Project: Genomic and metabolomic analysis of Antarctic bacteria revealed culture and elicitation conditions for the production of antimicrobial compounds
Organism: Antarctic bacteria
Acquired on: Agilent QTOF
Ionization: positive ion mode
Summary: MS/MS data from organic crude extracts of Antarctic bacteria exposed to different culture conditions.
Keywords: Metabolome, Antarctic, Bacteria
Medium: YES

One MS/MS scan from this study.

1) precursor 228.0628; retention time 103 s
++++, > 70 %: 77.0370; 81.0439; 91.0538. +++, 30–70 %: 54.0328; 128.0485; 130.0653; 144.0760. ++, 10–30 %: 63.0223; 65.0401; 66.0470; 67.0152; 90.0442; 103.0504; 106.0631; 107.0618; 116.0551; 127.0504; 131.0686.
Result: Ion formula probably C11H11NNaO3+. This ion alone may not settle the call.
Fragment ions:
  63.0223: C5H3+ (C6H8NNaO3 lost)
  67.0152: C2H4NaO+ (C9H7NO2 lost)
  91.0538: C7H7+ (C4H4NNaO3 lost)
  128.0485: C9H6N+ (C2H5NaO3 lost)
  130.0653: C9H8N+ (C2H3NaO3 lost)
